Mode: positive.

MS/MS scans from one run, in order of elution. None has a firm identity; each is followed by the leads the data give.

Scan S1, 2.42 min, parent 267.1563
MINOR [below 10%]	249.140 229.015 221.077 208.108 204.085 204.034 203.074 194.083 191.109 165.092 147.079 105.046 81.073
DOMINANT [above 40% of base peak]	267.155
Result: Ion formula probably C13H24NaO4+. A better scan would help confirm this.

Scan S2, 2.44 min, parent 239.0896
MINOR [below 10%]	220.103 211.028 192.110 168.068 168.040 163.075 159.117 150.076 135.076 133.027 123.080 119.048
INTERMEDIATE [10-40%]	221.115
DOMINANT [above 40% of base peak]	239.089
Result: Ion formula probably C10H16NaO5+. A better scan would help confirm this.

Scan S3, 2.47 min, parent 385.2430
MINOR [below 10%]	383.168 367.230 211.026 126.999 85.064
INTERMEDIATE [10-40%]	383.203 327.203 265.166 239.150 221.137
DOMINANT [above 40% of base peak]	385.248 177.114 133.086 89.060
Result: Likely formula C17H36O9 ([M+H]+, ion C17H37O9+).
Annotated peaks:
- 367.230 = C17H35O8+ loss of H2O
- 221.137 = C10H21O5+ loss of C7H16O4
- 133.086 = C6H13O3+
- 89.060 = C4H9O2+
- 85.064 = C5H9O+
Ranked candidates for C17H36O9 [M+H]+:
- COCCOCCOCCOCCOCCOCCOCCOCCO: 30%
- OCCOCCCOCCOCCOCCOCCOCCOCCO (in silico): 7%
- CC(COCCOCCO)(COCCOCCO)COCCOCCO: 3%
- none of these: 60%

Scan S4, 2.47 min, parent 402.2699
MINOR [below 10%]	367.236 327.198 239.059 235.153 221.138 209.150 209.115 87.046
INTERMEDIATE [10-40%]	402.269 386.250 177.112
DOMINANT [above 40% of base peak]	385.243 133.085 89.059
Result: Ion formula C17H40NO9+; adduct and structure open. Another ion of the same compound would help confirm this.
Annotated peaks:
- 402.269 = precursor
- 327.198 = C14H31O8+ loss of C3H9NO
- 221.138 = C10H21O5+ loss of C7H19NO4
- 133.085 = C6H13O3+
- 89.059 = C4H9O2+

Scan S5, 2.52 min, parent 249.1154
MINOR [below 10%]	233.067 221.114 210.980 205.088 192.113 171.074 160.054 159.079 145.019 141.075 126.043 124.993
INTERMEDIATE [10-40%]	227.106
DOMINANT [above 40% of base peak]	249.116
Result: No formula scored well. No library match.

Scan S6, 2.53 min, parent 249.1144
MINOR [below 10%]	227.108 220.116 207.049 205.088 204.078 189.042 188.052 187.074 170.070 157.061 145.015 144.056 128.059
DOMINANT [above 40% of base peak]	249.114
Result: No formula scored well. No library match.

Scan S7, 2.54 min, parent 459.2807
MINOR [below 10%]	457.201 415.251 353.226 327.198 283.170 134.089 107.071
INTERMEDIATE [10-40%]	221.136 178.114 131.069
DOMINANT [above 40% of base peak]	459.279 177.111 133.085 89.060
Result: Likely decaethylene glycol, OCCOCCOCCOCCOCCOCCOCCOCCOCCOCCO (C20H42O11, [M+H]+). A better scan would help confirm this.
Annotated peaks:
- 459.279 = precursor
- 415.251 = C18H39O10+ loss of C2H4O
- 133.085 = C6H13O3+ from *CCOCCOCCO
- 131.069 = C6H11O3+
- 107.071 = C4H11O3+ from *OCCOCCO
- 89.060 = C4H9O2+ from *CCOCCO
Ranked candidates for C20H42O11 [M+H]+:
- decaethylene glycol, OCCOCCOCCOCCOCCOCCOCCOCCOCCOCCO: 76%
- none of these: 24%

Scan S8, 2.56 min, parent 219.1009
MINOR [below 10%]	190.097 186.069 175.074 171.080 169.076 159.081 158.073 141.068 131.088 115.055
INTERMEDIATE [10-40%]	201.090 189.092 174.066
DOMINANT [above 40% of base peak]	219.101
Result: Likely formula C13H14O3 ([M+H]+, ion C13H15O3+).

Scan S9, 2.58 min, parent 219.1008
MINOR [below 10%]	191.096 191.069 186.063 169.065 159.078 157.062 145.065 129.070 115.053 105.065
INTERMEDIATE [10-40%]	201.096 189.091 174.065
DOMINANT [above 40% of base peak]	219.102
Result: Ion formula C13H15O3+; adduct and structure open. A better scan would help confirm this.

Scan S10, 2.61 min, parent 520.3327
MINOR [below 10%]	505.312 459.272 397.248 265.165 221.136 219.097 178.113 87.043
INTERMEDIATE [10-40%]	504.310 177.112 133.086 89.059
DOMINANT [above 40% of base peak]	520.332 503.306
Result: Likely undecaethylene glycol, OCCOCCOCCOCCOCCOCCOCCOCCOCCOCCOCCO (C22H46O12, [M+NH4]+). Likely class: Organooxygen compounds.
Annotated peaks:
- 520.332 = precursor
- 503.306 = C22H47O12+ loss of NH3
- 221.136 = C10H21O5+ from *CCOCCOCCOCCOCCO
- 133.086 = C6H13O3+ from *CCOCCOCCO
- 89.059 = C4H9O2+ from *CCOCCO
Ranked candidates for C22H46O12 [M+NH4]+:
- undecaethylene glycol, OCCOCCOCCOCCOCCOCCOCCOCCOCCOCCOCCO: 86%
- none of these: 14%

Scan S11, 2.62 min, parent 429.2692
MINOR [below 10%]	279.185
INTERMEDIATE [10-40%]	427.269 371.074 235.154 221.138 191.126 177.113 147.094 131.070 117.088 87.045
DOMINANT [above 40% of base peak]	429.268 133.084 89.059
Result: Ion formula probably C19H41O10+.
Annotated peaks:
- 429.268 = precursor
- 235.154 = C11H23O5+ loss of C8H18O5
- 221.138 = C10H21O5+
- 133.084 = C6H13O3+
- 131.070 = C6H11O3+
- 89.059 = C4H9O2+

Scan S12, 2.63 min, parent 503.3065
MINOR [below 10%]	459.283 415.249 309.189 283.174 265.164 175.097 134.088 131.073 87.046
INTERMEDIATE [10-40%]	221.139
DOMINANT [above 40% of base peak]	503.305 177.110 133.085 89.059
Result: Likely undecaethylene glycol, OCCOCCOCCOCCOCCOCCOCCOCCOCCOCCOCCO (C22H46O12, [M+H]+). Likely class: Organooxygen compounds. A better scan would help confirm this.
Annotated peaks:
- 503.305 = precursor
- 309.189 = C14H29O7+ from *CCOCCOCCOCCOCCOCCOCCO
- 283.174 = C12H27O7+ from *OCCOCCOCCOCCOCCOCCO
- 265.164 = C12H25O6+ from *CCOCCOCCOCCOCCOCCO
- 175.097 = C8H15O4+
- 133.085 = C6H13O3+ from *CCOCCOCCO
- 89.059 = C4H9O2+ from *CCOCCO
Ranked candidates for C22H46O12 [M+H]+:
- undecaethylene glycol, OCCOCCOCCOCCOCCOCCOCCOCCOCCOCCOCCO: 78%
- none of these: 22%

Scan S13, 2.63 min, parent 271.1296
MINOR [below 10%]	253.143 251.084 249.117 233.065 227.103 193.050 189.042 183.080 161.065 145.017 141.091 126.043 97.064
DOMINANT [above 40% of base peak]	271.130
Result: Ion formula probably C15H20NaO3+. A better scan would help confirm this.

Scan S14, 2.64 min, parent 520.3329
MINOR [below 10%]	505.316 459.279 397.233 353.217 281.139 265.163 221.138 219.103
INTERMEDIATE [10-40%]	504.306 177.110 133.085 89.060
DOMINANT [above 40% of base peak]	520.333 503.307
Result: Ion formula C22H50NO12+; adduct and structure open. A better scan would help confirm this.

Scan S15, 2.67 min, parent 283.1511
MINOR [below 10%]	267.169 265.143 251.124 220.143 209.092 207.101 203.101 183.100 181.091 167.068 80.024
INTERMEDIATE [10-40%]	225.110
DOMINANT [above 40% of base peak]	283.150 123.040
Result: Precursor loses CH4O to 251.124. Small ions: 80.024 C3H2N3+. No formula scored well. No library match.
